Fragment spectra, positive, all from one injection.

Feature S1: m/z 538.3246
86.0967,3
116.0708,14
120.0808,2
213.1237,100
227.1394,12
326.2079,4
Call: By mass alone: 116.0708 C5H10NO2+. No confident formula. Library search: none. Retention 2.4 min.

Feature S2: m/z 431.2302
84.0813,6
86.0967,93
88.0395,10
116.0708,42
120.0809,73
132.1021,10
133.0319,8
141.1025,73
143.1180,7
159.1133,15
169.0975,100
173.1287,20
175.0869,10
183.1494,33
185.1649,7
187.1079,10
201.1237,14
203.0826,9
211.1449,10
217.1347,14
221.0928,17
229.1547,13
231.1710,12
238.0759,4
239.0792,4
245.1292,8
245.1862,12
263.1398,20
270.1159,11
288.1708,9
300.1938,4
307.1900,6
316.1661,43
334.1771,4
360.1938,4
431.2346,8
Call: By mass alone: 173.1287 C8H17N2O2+, 169.0975 C8H13N2O2+, 159.1133 C7H15N2O2+, 143.1180 C7H15N2O+, 141.1025 C7H13N2O+, 132.1021 C6H14NO2+, 120.0809 C8H10N+, 116.0708 C5H10NO2+, 88.0395 C3H6NO2+, 86.0967 C5H12N+, 84.0813 C5H10N+. Candidate ion formulas, none certain: C22H31N4O5+, score 0.34. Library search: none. Retention 2.3 min.

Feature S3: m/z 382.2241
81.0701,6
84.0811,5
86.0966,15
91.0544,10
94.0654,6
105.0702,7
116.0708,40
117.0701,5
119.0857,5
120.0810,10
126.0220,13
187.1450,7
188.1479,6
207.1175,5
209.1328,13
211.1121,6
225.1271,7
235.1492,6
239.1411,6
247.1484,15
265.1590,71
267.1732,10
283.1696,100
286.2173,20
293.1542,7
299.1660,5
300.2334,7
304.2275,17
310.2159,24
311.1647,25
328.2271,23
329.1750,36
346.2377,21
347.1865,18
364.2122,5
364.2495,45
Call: Precursor loses H2O + NH3 to 347.1865. By mass alone: 120.0810 C8H10N+, 119.0857 C9H11+, 117.0701 C9H9+, 116.0708 C5H10NO2+, 105.0702 C8H9+, 94.0654 C6H8N+, 91.0544 C7H7+, 86.0966 C5H12N+, 84.0811 C5H10N+, 81.0701 C6H9+. No confident formula. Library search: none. Retention 2.3 min.

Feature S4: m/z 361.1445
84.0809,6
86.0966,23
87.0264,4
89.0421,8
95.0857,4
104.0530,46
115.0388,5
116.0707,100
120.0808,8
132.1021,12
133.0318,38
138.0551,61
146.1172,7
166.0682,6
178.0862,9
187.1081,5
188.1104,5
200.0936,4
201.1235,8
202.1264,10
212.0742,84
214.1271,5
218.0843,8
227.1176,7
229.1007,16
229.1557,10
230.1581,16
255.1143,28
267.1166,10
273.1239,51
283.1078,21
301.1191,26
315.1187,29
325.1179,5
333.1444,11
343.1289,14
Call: By mass alone: 138.0551 C7H8NO2+, 132.1021 C6H14NO2+, 120.0808 C8H10N+, 116.0707 C5H10NO2+, 115.0388 C5H7O3+, 86.0966 C5H12N+, 84.0809 C5H10N+. No confident formula. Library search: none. Retention 2.3 min.

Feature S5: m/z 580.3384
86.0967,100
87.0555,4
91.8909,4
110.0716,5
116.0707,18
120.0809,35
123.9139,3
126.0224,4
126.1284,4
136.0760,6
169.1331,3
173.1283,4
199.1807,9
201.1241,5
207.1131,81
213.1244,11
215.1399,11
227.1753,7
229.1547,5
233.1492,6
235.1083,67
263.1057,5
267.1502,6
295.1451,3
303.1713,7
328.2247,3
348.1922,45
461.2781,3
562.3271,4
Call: Candidate ion formulas, none certain: C33H46N3O6+, score 0.52. The first would be C33H45N3O6 as [M+H]+. Under C33H46N3O6+: fragments: 348.1922 C18H26N3O4+, 303.1713 C17H23N2O3+, 267.1502 C17H19N2O+, 235.1083 C12H15N2O3+, 233.1492 C10H21N2O4+, 229.1547 C11H21N2O3+, 227.1753 C12H23N2O2+, 215.1399 C10H19N2O3+, 213.1244 C10H17N2O3+, 207.1131 C11H15N2O2+, 201.1241 C9H17N2O3+, 199.1807 C11H23N2O+, 136.0760 C8H10NO+, 126.1284 C8H16N+, 120.0809 C8H10N+, 116.0707 C5H10NO2+, 110.0716 C5H8N3+, 86.0967 C5H12N+. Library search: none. Retention 2.4 min.

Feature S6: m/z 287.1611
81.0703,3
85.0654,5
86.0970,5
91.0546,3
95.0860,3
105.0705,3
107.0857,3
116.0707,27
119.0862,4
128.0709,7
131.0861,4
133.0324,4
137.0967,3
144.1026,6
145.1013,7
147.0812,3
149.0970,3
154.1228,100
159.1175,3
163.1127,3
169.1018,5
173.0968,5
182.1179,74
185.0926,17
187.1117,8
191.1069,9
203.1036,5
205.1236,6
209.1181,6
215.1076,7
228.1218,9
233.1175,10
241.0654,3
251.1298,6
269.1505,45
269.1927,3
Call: Precursor loses H2O to 269.1505. Candidate ion formulas, none certain: C13H23N2O5+, score 0.54. The first would be C13H22N2O5 as [M+H]+. Under C13H23N2O5+: main product ions: 269.1505 C13H21N2O4+, 209.1181 C12H17O3+, 203.1036 C8H15N2O4+, 191.1069 C12H15O2+, 185.0926 C8H13N2O3+, 182.1179 C10H16NO2+, 173.0968 C12H13O+, 154.1228 C9H16NO+, 145.1013 C11H13+, 144.1026 C7H14NO2+, 131.0861 C10H11+, 128.0709 C6H10NO2+, 119.0862 C9H11+, 116.0707 C5H10NO2+, 86.0970 C5H12N+, 85.0654 C5H9O+. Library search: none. Retention 2.2 min.

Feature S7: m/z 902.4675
86.0965,26 C5H12N+
110.0709,6 C5H8N3+
116.0709,13 C5H10NO2+
120.0810,34 C8H10N+
167.0821,13 C8H11N2O2+
173.1285,10 C8H17N2O2+
183.1496,11 C10H19N2O+
183.2314,5
184.1080,10 C8H14N3O2+
195.0775,5 C9H11N2O3+
201.1241,8 C9H17N2O3+
212.1032,35 C9H14N3O3+
226.1180,12 C10H16N3O3+
229.1551,100 C11H21N2O3+
332.1243,9
350.1357,13
440.2495,33
Call: Tentative composition C42H64N9O13+. Retention 2.4 min.

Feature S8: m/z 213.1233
79.0545,2
81.0700,3 C6H9+
86.0966,48 C5H12N+
88.0758,3 C4H10NO+
93.0700,5 C7H9+
95.0857,2
97.0396,3 C4H5N2O+
97.0649,2
100.0760,3 C5H10NO+
105.0700,2
107.0858,6 C8H11+
109.0651,2
116.0707,61 C5H10NO2+ (loss of C5H7NO)
119.0852,2
121.1012,3 C9H13+ (loss of CH4N2O3)
123.0800,3 C8H11O+ (loss of C2H6N2O2)
131.0855,2
135.0807,3 C9H11O+ (loss of CH6N2O2)
139.1224,2
149.0599,2
149.0964,5
152.1073,3 C9H14NO+ (loss of CH3NO2)
153.0913,2
153.1027,8 C8H13N2O+ (loss of C2H4O2)
153.1383,2
167.0705,2
167.1067,2
167.1182,9 C9H15N2O+ (loss of CH2O2)
167.1545,5
170.1179,3 C9H16NO2+ (loss of HNCO)
177.0914,7
177.1283,2
185.1651,12
195.1012,6
195.1379,3
213.1239,100 precursor
Call: Tentatively Pro-Pro, O=C(O)C1CCCN1C(=O)C1CCCN1 or a related isomer (C10H16N2O3, [M+H]+). Likely class: Carboxylic acids and derivatives. Retention 2.1 min.
Structure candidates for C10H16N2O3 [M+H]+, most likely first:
Pro-Pro, O=C(O)C1CCCN1C(=O)C1CCCN1: 54%
something else: 46%

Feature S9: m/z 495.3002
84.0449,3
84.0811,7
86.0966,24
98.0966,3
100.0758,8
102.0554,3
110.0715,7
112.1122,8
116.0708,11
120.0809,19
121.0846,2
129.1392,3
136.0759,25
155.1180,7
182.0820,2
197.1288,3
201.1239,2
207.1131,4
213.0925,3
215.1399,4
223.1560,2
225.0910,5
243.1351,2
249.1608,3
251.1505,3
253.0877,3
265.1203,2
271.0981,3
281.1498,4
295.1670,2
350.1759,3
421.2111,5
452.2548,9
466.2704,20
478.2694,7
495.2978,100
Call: By mass alone: 155.1180 C8H15N2O+, 136.0759 C8H10NO+, 129.1392 C7H17N2+, 120.0809 C8H10N+, 116.0708 C5H10NO2+, 112.1122 C7H14N+, 110.0715 C5H8N3+, 102.0554 C4H8NO2+, 100.0758 C5H10NO+, 98.0966 C6H12N+, 86.0966 C5H12N+, 84.0811 C5H10N+, 84.0449 C4H6NO+. Candidate ion formulas, none certain: C21H39N10O2S+, score 0.12. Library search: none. Retention 2.1 min.

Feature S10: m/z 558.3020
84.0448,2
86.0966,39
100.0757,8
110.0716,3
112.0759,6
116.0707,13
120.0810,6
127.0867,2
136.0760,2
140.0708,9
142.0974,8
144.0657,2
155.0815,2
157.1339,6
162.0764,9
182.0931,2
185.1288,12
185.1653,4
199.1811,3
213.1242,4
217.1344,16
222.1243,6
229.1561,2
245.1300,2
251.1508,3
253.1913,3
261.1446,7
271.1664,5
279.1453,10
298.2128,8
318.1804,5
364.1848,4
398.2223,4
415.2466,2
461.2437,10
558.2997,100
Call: By mass alone: 157.1339 C8H17N2O+, 142.0974 C6H12N3O+, 140.0708 C7H10NO2+, 136.0760 C8H10NO+, 127.0867 C6H11N2O+, 120.0810 C8H10N+, 116.0707 C5H10NO2+, 112.0759 C6H10NO+, 100.0757 C5H10NO+, 86.0966 C5H12N+, 84.0448 C4H6NO+. Candidate ion formulas, none certain: C26H44N3O10+, score 0.30. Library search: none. Retention 2.3 min.

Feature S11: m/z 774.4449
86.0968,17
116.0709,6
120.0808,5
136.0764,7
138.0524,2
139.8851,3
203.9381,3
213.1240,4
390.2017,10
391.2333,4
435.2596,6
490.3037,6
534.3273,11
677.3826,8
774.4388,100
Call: By mass alone: 136.0764 C8H10NO+, 120.0808 C8H10N+, 116.0709 C5H10NO2+, 86.0968 C5H12N+. No confident formula. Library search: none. Retention 2.4 min.

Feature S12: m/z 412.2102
86.0966,18 C5H12N+
104.1071,100 C5H14NO+
109.1013,3
116.0707,3
125.0000,6 C2H6O4P+
183.0766,3
184.0735,97 C5H15NO4P+
213.1237,3
229.1434,4
394.1992,9 C17H33NO7P+ (loss of H2O)
412.2097,31 precursor
Call: A weak lead: LPC 9:1;O, C17H34NO8P, [M+H]+. Retention 2.3 min.

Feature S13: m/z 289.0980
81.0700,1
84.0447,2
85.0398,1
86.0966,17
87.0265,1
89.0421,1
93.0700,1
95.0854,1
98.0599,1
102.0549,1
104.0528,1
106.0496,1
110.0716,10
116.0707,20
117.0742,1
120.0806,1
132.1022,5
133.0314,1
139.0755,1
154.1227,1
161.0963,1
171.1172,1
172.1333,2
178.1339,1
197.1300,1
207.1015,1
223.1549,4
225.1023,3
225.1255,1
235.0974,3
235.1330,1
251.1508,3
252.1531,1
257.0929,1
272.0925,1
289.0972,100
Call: By mass alone: 132.1022 C6H14NO2+, 120.0806 C8H10N+, 116.0707 C5H10NO2+, 110.0716 C5H8N3+, 106.0496 C3H8NO3+, 102.0549 C4H8NO2+, 86.0966 C5H12N+, 85.0398 C3H5N2O+, 84.0447 C4H6NO+. No confident formula. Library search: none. Retention 2.2 min.

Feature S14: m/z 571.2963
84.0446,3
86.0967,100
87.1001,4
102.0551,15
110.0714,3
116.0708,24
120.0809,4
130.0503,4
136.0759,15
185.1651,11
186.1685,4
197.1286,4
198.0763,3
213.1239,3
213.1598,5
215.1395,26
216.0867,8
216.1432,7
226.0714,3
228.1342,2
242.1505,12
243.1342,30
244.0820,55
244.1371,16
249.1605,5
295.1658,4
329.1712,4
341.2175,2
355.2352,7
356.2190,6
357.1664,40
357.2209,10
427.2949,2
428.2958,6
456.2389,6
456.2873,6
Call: By mass alone: 136.0759 C8H10NO+, 116.0708 C5H10NO2+, 102.0551 C4H8NO2+, 86.0967 C5H12N+. No confident formula. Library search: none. Retention 2.4 min.

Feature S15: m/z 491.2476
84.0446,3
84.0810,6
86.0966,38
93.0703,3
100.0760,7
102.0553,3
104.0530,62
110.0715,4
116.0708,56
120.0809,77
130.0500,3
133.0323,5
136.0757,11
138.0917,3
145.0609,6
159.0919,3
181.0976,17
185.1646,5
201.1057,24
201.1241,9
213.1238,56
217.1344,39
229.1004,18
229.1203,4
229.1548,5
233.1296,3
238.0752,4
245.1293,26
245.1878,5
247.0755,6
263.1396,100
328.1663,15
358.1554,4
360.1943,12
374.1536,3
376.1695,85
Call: By mass alone: 145.0609 C5H9N2O3+, 136.0757 C8H10NO+, 120.0809 C8H10N+, 116.0708 C5H10NO2+, 100.0760 C5H10NO+, 86.0966 C5H12N+, 84.0810 C5H10N+. No confident formula. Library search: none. Retention 2.3 min.

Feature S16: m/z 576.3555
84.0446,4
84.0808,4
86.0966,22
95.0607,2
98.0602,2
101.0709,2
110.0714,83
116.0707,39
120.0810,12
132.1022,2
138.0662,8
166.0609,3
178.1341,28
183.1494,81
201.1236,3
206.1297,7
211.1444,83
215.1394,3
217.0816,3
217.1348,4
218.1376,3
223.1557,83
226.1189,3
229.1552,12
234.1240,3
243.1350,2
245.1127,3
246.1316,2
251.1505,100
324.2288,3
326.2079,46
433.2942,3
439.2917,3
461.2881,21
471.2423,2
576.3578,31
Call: By mass alone: 138.0662 C6H8N3O+, 120.0810 C8H10N+, 116.0707 C5H10NO2+, 110.0714 C5H8N3+, 86.0966 C5H12N+. No confident formula. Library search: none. Retention 2.2 min.

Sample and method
Source: Mus musculus
MS platform: Q Exactive
This injection: material: feces
Study: IHCair BSH mouse fecal QE
Keywords: mouse, fecal, hypoxia, bile salt hydrolase, bile
